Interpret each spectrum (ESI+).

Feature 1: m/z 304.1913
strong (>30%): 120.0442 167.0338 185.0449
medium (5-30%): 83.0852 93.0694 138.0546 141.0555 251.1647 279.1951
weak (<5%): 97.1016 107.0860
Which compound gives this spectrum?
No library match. No formula scored well. Low-mass fragments fit 138.0546 C7H8NO2+, 120.0442 C7H6NO+, 83.0852 C6H11+. It comes off at 12.2 min.

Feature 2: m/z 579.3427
strong (>30%): 120.0444 [C7H6NO+] 290.1755 [C17H24NO3+]
medium (5-30%): 121.0476 153.1276 [C10H17O+]
What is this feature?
Tentative composition C34H47N2O6+. (p = 0.65). It comes off at 12.3 min.

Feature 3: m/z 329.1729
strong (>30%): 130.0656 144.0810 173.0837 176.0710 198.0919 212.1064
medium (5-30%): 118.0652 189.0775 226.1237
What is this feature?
Ion formula C18H26NaO4+; adduct and structure open. This ion alone may not settle the call. It comes off at 12.4 min.

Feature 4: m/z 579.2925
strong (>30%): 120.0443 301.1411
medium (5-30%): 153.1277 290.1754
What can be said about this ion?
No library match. No formula scored well. Low-mass fragments fit 153.1277 C10H17O+. It comes off at 12.6 min.

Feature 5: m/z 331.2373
strong (>30%): 121.0759 [C7H9N2+] 149.0710 [C8H9N2O+] 331.2378 [C20H31N2O2+ (precursor)]
medium (5-30%): 91.0536 [C7H7+] 145.0769 [C9H9N2+] 164.0945 [C9H12N2O+•] 167.1434 [C11H19O+] 329.1723 329.2692
What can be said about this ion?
Tentative composition C20H31N2O2+. (p = 0.82). It comes off at 12.8 min.

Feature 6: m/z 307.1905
strong (>30%): 167.0341 [C8H7O4+] 185.0446 307.1905 [C18H27O4+ (precursor)]
medium (5-30%): 113.0600 [C6H9O2+] 141.0543 [C7H9O3+] 168.0375 251.1643 [C15H23O3+ (C3H4O lost)] 279.1953 [C17H27O3+ (CO lost)] 289.1797 [C18H25O3+ (H2O lost)]
weak (<5%): 139.0390 [C7H7O3+] 197.0818 [C10H13O4+] 209.0811 [C11H13O4+ (C7H14 lost)]
Identity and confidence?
Ion C18H27O4+, likely [M+H]+ of C18H26O4; structure open. (p = 0.80). It comes off at 12.9 min.
Candidates for C18H26O4 [M+H]+, with the chance of each: 1-(2-hydroxy-5-propanoylfuran-3-yl)-2-methyldec-2-en-1-one, CCCCCCCC=C(C)C(=O)c1cc(C(=O)CC)oc1O (0.20); Iso-malleicyprol, CCCCCCCC=C(C)C(=O)c1cc(C2(O)CC2)oc1O (0.17); something else (0.63)

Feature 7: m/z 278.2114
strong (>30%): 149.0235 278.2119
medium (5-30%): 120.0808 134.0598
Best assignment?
Tentative composition C17H28NO2+. Some main peaks are unassigned, so the spectrum may be mixed. It comes off at 13.0 min.

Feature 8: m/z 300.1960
strong (>30%): 300.1956 [C19H26NO2+ (precursor)]
medium (5-30%): 173.0833 [C11H11NO+•] 176.0711 [C10H10NO2+] 198.0919 [C13H12NO+] 202.0859 [C12H12NO2+ (C7H14 lost)] 298.2180
Best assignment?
Ion C19H26NO2+, likely [M+H]+ of C19H25NO2; structure open. (p = 0.88). It comes off at 13.0 min.
Candidates for C19H25NO2 [M+H]+, with the chance of each: 1-hydroxy-3-methyl-2-[(E)-non-2-enyl]quinolin-4-one, CCCCCCC=CCc1c(C)c(=O)c2ccccc2n1O (0.35); 1-hydroxy-3-methyl-2-[(E)-non-1-enyl]quinolin-4-one, CCCCCCCC=Cc1c(C)c(=O)c2ccccc2n1O (0.03); something else (0.62)

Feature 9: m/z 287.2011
strong (>30%): 105.0331 [C7H5O+] 161.0595 [C10H9O2+] 287.2004 [C19H27O2+ (precursor)]
medium (5-30%): 83.0125 [C4H3O2+] 115.0540 [C9H7+] 143.0850 [C11H11+] 173.0841 285.2050
Which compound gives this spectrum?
Ion C19H27O2+, likely [M+H]+ of C19H26O2; structure open. (p = 0.82). It comes off at 14.3 min.

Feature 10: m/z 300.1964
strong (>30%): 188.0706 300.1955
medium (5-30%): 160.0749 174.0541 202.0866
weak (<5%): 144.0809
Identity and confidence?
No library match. Ranked ion formulas (unconfirmed): C19H26NO2+ 0.33. Low-mass fragments fit 144.0809 C10H10N+. It comes off at 14.7 min.

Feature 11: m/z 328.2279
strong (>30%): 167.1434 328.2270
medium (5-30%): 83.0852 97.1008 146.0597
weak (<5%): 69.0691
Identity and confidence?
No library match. Ranked ion formulas (unconfirmed): C21H30NO2+ 0.50. Top candidate: [M+H]+ of C21H29NO2. Under C21H30NO2+: fragment formulas: 167.1434 C11H19O+, 146.0597 C9H8NO+, 97.1008 C7H13+, 83.0852 C6H11+, 69.0691 C5H9+. It comes off at 15.0 min.

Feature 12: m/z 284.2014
strong (>30%): 173.0833 [C11H11NO+•] 284.2007 [C19H26NO+ (precursor)]
medium (5-30%): 144.0802 [C10H10N+] 184.0760 [C12H10NO+] 198.0925
Which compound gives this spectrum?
[M+H]+ of C19H25NO; a weak lead is 3-methyl-2-[(E)-non-2-enyl]-1H-quinolin-4-one, CCCCCCC=CCc1[nH]c2ccccc2c(=O)c1C or something close to it. Class: Quinolines and derivatives. (p = 0.51). It comes off at 15.1 min.
Candidates for C19H25NO [M+H]+, with the chance of each: 3-methyl-2-[(E)-non-2-enyl]-1H-quinolin-4-one, CCCCCCC=CCc1[nH]c2ccccc2c(=O)c1C (0.29); something else (0.71)

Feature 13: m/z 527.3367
strong (>30%): 83.0850 [C6H11+] 167.1428 [C11H19O+] 527.3350 [C32H47O6+ (precursor)]
medium (5-30%): 69.0692 [C5H9+] 97.1008 [C7H13+] 483.3456 [C31H47O4+ (CO2 lost)] 509.3250 [C32H45O5+ (H2O lost)]
weak (<5%): 465.3360 [C31H45O3+ (CH2O3 lost)]
Annotation?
Ion C32H47O6+, likely [M+H]+ of C32H46O6; structure open. (p = 0.73). It comes off at 15.7 min.

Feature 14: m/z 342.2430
strong (>30%): 167.1430 [C11H19O+] 342.2424 [C22H32NO2+ (precursor)]
medium (5-30%): 69.0692 [C5H9+] 83.0850 [C6H11+] 97.1009 [C7H13+] 146.0600 [C9H8NO+] 158.0964 [C11H12N+] 160.0758 [C10H10NO+]
weak (<5%): 132.0808 [C9H10N+] 150.0909 [C9H12NO+]
Which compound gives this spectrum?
Ion C22H32NO2+, likely [M+H]+ of C22H31NO2; structure open. (p = 0.72). It comes off at 15.8 min.

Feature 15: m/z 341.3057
strong (>30%): 341.3048 [C21H41O3+ (precursor)]
medium (5-30%): 83.0850 [C6H11+] 95.0856 [C7H11+] 167.1431 [C11H19O+]
weak (<5%): 109.1012 [C8H13+] 267.2685 [C18H35O+ (C3H6O2 lost)]
What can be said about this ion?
Tentative composition C21H41O3+. This ion alone may not settle the call. (p = 0.62). It comes off at 16.3 min.

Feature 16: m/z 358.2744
strong (>30%): 158.0964 [C11H12N+] 176.1069 [C11H14NO+]
medium (5-30%): 120.0444 [C7H6NO+] 267.2684 341.3040
weak (<5%): 95.0847 [C7H11+] 134.0964 [C9H12N+]
Best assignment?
Tentative composition C23H36NO2+. (p = 0.61). It comes off at 16.5 min.

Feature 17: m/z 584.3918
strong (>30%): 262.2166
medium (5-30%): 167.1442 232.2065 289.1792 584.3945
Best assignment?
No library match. Ranked ion formulas (unconfirmed): C28H59NO9P+ 0.33. It comes off at 17.6 min.

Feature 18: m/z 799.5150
strong (>30%): 315.1051 [C12H20NaO8+] 799.5160 [C41H76NaO13+ (precursor)]
medium (5-30%): 333.1184 [C14H21O9+] 507.4026 [C29H56NaO5+]
weak (<5%): 267.1939 [C14H28NaO3+]
Best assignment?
Ion C41H76NaO13+, likely [M+Na]+ of C41H76O13; structure open. (p = 0.79). It comes off at 18.0 min.

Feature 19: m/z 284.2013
strong (>30%): 173.0838 [C11H11NO+•] 284.2018 [C19H26NO+ (precursor)]
medium (5-30%): 184.0766 [C12H10NO+] 198.0917 [C13H12NO+ (C6H14 lost)]
weak (<5%): 144.0821
What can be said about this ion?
[M+H]+ of C19H25NO; a weak lead is 3-methyl-2-[(E)-non-2-enyl]-1H-quinolin-4-one, CCCCCCC=CCc1[nH]c2ccccc2c(=O)c1C or something close to it. Class: Quinolines and derivatives. (p = 0.51). It comes off at 21.2 min.
Candidates for C19H25NO [M+H]+, with the chance of each: 3-methyl-2-[(E)-non-2-enyl]-1H-quinolin-4-one, CCCCCCC=CCc1[nH]c2ccccc2c(=O)c1C (0.29); something else (0.71)

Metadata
Organism: Burkholderia thailandensis
Mass spectrometer: impact II
Preparation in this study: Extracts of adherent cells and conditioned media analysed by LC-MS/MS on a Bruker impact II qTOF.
Run details: strain: E264; material: bacterial culture extract
Study: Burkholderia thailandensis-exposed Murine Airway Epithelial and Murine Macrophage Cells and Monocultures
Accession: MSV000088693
